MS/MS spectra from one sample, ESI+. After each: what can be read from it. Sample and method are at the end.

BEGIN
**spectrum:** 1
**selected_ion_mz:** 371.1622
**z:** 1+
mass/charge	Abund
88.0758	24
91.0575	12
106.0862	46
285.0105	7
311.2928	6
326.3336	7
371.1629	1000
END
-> Reads as siloxane background ion. A better scan would help confirm this. Confidence 0.93. Observed at 11.4 min.

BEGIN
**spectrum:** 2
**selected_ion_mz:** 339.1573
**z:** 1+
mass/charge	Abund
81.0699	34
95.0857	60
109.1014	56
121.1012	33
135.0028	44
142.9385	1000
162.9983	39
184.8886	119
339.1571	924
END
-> By mass alone: 109.1014 C8H13+, 95.0857 C7H11+. No confident formula. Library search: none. Observed at 11.4 min.

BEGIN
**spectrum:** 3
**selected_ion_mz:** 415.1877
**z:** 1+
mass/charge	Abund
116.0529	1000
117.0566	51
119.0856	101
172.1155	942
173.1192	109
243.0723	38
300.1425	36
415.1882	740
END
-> By mass alone: 119.0856 C9H11+. No confident formula. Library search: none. Observed at 11.4 min.

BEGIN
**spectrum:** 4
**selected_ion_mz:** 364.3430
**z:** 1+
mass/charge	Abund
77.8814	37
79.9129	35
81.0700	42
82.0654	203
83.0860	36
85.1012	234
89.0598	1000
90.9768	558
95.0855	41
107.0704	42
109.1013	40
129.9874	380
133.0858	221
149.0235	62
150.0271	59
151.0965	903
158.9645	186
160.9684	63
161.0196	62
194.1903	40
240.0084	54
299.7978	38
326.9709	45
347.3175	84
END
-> By mass alone: 89.0598 C4H9O2+, 85.1012 C6H13+, 82.0654 C5H8N+. No confident formula. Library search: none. Observed at 11.4 min.

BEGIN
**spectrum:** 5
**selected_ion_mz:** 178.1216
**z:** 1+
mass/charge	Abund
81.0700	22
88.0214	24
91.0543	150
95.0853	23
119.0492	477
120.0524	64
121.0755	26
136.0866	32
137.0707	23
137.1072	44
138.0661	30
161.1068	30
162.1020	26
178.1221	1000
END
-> By mass alone: 162.1020 C9H12N3+, 137.1072 C8H13N2+, 136.0866 C7H10N3+, 121.0755 C7H9N2+, 91.0543 C7H7+. No confident formula. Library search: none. Observed at 11.4 min.

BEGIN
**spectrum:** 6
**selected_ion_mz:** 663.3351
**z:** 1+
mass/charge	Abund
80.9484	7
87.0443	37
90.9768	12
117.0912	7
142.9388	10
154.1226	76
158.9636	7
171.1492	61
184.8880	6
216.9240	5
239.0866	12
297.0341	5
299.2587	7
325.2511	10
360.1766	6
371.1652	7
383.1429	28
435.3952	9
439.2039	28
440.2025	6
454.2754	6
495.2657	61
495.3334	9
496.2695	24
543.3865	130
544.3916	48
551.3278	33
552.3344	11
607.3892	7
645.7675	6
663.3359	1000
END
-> By mass alone: 117.0912 C6H13O2+, 87.0443 C4H7O2+. No confident formula. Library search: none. Observed at 11.4 min.

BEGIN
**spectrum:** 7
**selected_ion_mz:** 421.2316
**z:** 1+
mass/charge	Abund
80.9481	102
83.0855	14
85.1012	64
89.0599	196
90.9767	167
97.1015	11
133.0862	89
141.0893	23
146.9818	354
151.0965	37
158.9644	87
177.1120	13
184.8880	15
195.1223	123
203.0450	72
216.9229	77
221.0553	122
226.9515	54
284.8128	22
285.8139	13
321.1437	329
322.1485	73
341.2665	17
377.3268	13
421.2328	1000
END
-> By mass alone: 133.0862 C6H13O3+, 89.0599 C4H9O2+, 85.1012 C6H13+. No confident formula. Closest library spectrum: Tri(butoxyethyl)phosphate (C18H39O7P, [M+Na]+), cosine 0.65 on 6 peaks; too weak to name it. Observed at 11.5 min.

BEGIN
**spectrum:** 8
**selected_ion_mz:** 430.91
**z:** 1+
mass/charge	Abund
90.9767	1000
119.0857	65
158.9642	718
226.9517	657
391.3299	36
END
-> Reads as inorganic or metal-containing ion. Confidence 0.80. Observed at 11.5 min.

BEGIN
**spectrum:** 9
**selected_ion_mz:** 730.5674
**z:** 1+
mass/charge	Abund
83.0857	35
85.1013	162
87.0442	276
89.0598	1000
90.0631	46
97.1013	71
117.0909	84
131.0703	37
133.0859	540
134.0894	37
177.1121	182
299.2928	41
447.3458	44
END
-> By mass alone: 97.1013 C7H13+, 89.0598 C4H9O2+, 87.0442 C4H7O2+, 85.1013 C6H13+. No confident formula. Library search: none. Observed at 11.5 min.

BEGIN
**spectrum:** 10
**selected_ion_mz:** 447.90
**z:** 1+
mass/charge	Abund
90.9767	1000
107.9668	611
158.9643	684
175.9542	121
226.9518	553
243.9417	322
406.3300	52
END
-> Reads as inorganic or metal-containing ion. Confidence 0.80. Observed at 11.5 min.

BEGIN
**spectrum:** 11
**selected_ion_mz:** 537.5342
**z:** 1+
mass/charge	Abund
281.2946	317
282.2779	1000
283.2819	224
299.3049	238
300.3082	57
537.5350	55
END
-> No confident formula. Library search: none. Observed at 11.5 min.

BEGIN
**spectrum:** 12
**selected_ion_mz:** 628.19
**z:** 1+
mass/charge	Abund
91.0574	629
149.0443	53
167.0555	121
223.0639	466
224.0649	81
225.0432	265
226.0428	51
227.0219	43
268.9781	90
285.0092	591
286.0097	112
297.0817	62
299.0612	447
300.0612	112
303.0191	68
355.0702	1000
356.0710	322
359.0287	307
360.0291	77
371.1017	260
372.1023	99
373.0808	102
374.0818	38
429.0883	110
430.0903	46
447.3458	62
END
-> Reads as siloxane background ion. Confidence 0.95. Observed at 11.5 min.

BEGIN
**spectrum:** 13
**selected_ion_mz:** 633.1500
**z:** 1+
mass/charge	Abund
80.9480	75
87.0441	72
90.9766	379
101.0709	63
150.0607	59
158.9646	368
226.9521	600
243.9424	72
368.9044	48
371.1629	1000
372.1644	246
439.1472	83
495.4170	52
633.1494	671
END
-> By mass alone: 101.0709 C4H9N2O+, 87.0441 C4H7O2+. No confident formula. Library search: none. Observed at 11.6 min.

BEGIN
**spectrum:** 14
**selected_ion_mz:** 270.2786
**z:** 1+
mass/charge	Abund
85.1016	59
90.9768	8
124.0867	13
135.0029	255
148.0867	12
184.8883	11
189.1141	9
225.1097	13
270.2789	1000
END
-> By mass alone: 85.1016 C6H13+. No confident formula. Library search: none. Observed at 11.6 min.

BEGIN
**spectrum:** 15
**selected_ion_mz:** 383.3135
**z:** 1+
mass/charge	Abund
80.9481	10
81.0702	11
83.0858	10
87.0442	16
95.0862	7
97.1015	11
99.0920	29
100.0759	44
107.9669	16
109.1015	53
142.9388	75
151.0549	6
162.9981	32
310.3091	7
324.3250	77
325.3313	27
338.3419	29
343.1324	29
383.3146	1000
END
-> By mass alone: 109.1015 C8H13+, 99.0920 C5H11N2+, 97.1015 C7H13+, 95.0862 C7H11+, 87.0442 C4H7O2+, 83.0858 C6H11+, 81.0702 C6H9+. No confident formula. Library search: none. Observed at 11.6 min.

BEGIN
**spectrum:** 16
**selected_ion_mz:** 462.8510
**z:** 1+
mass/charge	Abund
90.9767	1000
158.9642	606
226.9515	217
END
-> Probably not a sample metabolite as such: salt cluster ion, C4H8O10Cl2Na6K+. Confidence 0.87. Observed at 11.7 min.

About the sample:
Source given for the study: environmental samples
MS platform: Q Exactive
Preparation in this study: Seawater extracted on PPL solid-phase cartridges, eluted with methanol; LC-MS/MS in positive mode on a Q Exactive.
Method: positive mode
Extract: PPL solid-phase extraction
Material: seawater dissolved organic matter
Project: Marine DOM Hawaii K-Bay Survey
